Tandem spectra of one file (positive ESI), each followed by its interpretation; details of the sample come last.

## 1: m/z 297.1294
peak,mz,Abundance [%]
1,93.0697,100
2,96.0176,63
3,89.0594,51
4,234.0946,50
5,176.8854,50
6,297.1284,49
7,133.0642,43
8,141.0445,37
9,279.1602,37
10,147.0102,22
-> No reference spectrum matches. Formula: undetermined. By mass alone: 93.0697 C7H9+, 89.0594 C4H9O2+. Retention time: 14.2 min.

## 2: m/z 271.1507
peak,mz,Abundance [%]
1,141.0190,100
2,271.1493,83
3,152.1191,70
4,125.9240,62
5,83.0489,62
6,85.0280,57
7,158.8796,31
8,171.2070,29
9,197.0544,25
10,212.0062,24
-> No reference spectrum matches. Formula: undetermined. Retention time: 14.2 min.

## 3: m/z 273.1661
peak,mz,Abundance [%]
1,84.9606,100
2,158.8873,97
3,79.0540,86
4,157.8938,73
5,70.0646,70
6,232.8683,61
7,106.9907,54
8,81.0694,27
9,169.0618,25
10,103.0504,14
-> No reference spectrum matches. Formula: undetermined. By mass alone: 81.0694 C6H9+, 79.0540 C6H7+, 70.0646 C4H8N+. Retention time: 14.3 min.

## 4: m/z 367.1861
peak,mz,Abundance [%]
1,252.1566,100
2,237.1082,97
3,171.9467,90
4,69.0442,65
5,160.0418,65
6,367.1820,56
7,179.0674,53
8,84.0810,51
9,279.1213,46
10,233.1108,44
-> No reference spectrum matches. Formula: undetermined. By mass alone: 84.0810 C5H10N+, 69.0442 C3H5N2+. Retention time: 14.3 min.

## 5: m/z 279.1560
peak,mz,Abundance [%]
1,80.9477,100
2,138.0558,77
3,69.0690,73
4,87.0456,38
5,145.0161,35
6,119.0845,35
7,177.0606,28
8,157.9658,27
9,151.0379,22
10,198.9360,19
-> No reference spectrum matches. Formula: undetermined. By mass alone: 69.0690 C5H9+. Retention time: 14.6 min.

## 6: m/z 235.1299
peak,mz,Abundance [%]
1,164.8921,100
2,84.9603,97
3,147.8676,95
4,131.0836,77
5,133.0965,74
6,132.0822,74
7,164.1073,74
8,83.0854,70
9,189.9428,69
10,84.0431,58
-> Best ion formula, uncertain: C12H20NaO3+. Another ion of the same compound would help confirm this. Some main peaks are unassigned, so the spectrum may be mixed. Retention time: 14.8 min.

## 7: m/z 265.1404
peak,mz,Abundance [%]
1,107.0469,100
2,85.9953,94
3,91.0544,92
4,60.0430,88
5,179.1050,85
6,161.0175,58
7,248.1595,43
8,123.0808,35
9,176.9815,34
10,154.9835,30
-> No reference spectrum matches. Formula: undetermined. By mass alone: 123.0808 C8H11O+. Retention time: 15.0 min.

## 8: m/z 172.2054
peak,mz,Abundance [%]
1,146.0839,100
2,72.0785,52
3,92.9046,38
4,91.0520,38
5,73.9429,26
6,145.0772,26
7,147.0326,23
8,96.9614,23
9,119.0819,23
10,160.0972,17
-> Best ion formula, uncertain: C11H26N+. Some main peaks are unassigned, so the spectrum may be mixed. Retention time: 15.3 min.

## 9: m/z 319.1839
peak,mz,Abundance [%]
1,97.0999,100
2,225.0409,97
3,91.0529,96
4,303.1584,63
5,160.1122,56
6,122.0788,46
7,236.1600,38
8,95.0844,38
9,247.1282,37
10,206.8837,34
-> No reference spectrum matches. Formula: undetermined. By mass alone: 160.1122 C11H14N+. Retention time: 15.4 min.

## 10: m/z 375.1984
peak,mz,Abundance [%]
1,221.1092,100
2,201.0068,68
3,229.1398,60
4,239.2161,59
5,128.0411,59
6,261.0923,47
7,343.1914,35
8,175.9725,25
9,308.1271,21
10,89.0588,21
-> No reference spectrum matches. Formula: undetermined. Precursor loses C6H10O4 to 229.1398. By mass alone: 89.0588 C4H9O2+. Retention time: 15.4 min.

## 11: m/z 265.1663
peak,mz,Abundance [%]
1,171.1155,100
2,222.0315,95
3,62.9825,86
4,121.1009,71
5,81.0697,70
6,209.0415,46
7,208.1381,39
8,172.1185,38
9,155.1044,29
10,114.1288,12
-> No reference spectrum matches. Formula: undetermined. By mass alone: 121.1009 C9H13+, 81.0697 C6H9+. Retention time: 15.5 min.

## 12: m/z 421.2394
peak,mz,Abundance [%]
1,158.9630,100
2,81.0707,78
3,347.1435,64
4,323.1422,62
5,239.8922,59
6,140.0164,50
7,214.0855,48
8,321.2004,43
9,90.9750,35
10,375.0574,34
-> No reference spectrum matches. Formula: undetermined. By mass alone: 81.0707 C6H9+. Retention time: 15.5 min.

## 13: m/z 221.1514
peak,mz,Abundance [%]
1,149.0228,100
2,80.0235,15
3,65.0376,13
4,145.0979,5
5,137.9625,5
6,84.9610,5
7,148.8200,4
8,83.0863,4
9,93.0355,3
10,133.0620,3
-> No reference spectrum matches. Formula: undetermined. By mass alone: 80.0235 C3H2N3+, 65.0376 C5H5+. Retention time: 16.3 min.

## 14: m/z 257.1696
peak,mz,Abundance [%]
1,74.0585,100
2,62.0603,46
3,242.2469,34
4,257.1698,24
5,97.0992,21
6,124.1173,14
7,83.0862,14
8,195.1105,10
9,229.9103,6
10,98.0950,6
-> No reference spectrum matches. Formula: undetermined. By mass alone: 83.0862 C6H11+, 62.0603 C2H8NO+. Retention time: 16.3 min.

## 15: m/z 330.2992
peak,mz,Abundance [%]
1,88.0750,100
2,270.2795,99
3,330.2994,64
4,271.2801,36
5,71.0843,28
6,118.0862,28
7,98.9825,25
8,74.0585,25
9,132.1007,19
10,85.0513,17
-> Best ion formula, uncertain: C19H40NO3+. Estimated probability 0.81. Retention time: 17.3 min.
Peaks:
  m/z 88.0750 C4H10NO+
  m/z 118.0862 C5H12NO2+
  m/z 270.2795 C17H36NO+ (C2H4O2 lost)
  m/z 330.2994 C19H40NO3+ precursor

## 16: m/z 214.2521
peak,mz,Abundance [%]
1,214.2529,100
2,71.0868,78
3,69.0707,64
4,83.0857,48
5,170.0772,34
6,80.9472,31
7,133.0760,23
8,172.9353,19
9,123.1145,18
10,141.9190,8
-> Best ion formula, uncertain: C14H32N+. Retention time: 17.4 min.

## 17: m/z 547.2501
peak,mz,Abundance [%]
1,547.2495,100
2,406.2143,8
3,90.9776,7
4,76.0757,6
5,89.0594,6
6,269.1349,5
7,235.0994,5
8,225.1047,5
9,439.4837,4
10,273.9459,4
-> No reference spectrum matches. Formula: undetermined. By mass alone: 89.0594 C4H9O2+, 76.0757 C3H10NO+. Retention time: 17.6 min.

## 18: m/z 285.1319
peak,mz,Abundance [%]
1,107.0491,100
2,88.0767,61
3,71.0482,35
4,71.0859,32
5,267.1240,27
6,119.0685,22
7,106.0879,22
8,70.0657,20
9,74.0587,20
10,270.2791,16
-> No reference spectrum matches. Formula: undetermined. By mass alone: 107.0491 C7H7O+, 71.0859 C5H11+, 70.0657 C4H8N+. Retention time: 17.8 min.

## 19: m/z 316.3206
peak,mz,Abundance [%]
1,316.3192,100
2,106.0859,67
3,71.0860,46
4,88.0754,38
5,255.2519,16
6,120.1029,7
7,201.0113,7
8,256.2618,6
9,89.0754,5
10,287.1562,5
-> Composition C19H42NO2+; not identified further. Estimated probability 0.97. Retention time: 17.8 min.
Peaks:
  m/z 71.0860 C5H11+
  m/z 88.0754 C4H10NO+
  m/z 106.0859 C4H12NO2+
  m/z 256.2618 C16H34NO+ (C3H8O lost)
  m/z 316.3192 C19H42NO2+ precursor
Candidates, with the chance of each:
  FA 19:0, CCCCCCCCCCCCCCCCCCC(=O)O as [M+NH4]+ (30%)
  2-[2-hydroxyethyl(pentadecyl)amino]ethanol, CCCCCCCCCCCCCCCN(CCO)CCO as [M+H]+ (20%)
  Methyl stearate, CCCCCCCCCCCCCCCCCC(=O)OC as [M+NH4]+ (9%)
  something else (41%)

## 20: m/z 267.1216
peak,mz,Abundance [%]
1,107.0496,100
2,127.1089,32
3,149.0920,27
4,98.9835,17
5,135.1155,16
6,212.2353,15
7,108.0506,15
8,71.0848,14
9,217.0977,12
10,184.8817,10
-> Best ion formula, uncertain: C14H19O5+. A better scan would help confirm this. Retention time: 17.8 min.

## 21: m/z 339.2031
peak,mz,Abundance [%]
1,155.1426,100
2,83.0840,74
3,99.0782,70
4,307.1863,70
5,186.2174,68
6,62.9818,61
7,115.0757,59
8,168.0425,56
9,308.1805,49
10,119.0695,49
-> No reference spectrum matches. Formula: undetermined. By mass alone: 119.0695 C5H11O3+, 115.0757 C6H11O2+. Retention time: 17.8 min.

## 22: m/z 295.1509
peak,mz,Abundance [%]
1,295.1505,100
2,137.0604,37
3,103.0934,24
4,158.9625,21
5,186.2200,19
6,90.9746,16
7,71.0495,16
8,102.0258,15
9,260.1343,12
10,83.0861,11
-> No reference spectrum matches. Formula: undetermined. By mass alone: 83.0861 C6H11+, 71.0495 C4H7O+. Retention time: 18.2 min.

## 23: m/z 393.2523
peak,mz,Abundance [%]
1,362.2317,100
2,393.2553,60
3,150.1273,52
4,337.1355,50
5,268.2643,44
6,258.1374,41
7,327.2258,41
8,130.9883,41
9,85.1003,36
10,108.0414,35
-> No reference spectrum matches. Formula: undetermined. By mass alone: 150.1273 C10H16N+, 85.1003 C6H13+. Retention time: 18.3 min.

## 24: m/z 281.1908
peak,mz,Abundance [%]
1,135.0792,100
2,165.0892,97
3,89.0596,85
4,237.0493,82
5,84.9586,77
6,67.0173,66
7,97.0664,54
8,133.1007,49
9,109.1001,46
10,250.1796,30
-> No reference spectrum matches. Formula: undetermined. By mass alone: 133.1007 C10H13+, 109.1001 C8H13+, 89.0596 C4H9O2+. Retention time: 18.6 min.

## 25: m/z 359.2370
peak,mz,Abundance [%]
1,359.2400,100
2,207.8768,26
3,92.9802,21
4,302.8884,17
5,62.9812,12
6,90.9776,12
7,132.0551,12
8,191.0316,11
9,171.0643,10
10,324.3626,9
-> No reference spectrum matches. Formula: undetermined. By mass alone: 132.0551 C7H6N3+. Retention time: 18.7 min.

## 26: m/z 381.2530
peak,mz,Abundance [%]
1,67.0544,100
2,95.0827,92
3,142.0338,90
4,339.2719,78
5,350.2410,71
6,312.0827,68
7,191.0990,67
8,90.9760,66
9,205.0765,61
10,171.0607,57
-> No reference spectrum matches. Formula: undetermined. By mass alone: 67.0544 C5H7+. Retention time: 18.7 min.

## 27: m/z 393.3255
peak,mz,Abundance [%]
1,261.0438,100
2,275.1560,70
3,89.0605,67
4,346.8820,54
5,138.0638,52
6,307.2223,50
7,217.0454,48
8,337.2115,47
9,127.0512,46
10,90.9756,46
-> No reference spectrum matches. Formula: undetermined. By mass alone: 89.0605 C4H9O2+. Retention time: 19.5 min.

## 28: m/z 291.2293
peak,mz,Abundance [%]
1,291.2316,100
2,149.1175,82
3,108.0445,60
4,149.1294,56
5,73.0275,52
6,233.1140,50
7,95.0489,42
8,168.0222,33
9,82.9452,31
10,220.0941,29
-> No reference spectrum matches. Formula: undetermined. By mass alone: 149.1175 C7H17O3+, 73.0275 C3H5O2+. Retention time: 19.5 min.

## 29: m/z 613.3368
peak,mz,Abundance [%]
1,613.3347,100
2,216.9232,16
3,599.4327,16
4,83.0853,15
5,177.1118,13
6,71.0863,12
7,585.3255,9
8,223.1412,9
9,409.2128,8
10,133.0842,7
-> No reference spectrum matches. Formula: undetermined. By mass alone: 83.0853 C6H11+, 71.0863 C5H11+. Retention time: 19.7 min.

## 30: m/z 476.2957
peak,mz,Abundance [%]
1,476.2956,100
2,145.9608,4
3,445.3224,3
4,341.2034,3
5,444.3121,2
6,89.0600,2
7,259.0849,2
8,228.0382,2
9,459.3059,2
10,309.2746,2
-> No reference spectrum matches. Formula: undetermined. By mass alone: 89.0600 C4H9O2+. Retention time: 20.0 min.

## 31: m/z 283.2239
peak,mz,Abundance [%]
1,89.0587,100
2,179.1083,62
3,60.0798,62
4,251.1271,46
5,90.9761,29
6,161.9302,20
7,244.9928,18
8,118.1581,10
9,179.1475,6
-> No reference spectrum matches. Formula: undetermined. By mass alone: 89.0587 C4H9O2+, 60.0798 C3H10N+. Retention time: 20.3 min.

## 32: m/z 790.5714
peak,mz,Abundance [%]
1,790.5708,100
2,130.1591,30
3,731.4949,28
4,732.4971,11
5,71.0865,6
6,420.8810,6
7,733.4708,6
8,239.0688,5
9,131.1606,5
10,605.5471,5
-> Best ion formula, uncertain: C44H82NNaO7P+. Estimated probability 0.57. Retention time: 20.7 min.
Peaks:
  m/z 130.1591 C8H20N+
  m/z 731.4949 C41H73NaO7P+ (C3H9N lost)
  m/z 790.5708 C44H82NNaO7P+ precursor

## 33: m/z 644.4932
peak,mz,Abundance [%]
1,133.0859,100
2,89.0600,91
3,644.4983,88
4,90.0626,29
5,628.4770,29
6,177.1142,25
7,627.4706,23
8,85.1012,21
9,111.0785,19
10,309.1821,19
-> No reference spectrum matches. Formula: undetermined. By mass alone: 133.0859 C6H13O3+, 89.0600 C4H9O2+, 85.1012 C6H13+. Retention time: 21.1 min.

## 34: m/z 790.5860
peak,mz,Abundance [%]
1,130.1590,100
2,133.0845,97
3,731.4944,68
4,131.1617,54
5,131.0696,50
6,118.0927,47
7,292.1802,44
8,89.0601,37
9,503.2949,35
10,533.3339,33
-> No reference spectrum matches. Formula: undetermined. By mass alone: 130.1590 C8H20N+, 89.0601 C4H9O2+. Retention time: 21.4 min.

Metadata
Organism: Homo sapiens
Mass spectrometer: 6540 Q-TOF LC/MS
Sample: treatment: anti-CD3/CD28 antibodies; time: 16 h; material: MAIT cells (CD161+ TCR Va7.2+), intracellular extract
Data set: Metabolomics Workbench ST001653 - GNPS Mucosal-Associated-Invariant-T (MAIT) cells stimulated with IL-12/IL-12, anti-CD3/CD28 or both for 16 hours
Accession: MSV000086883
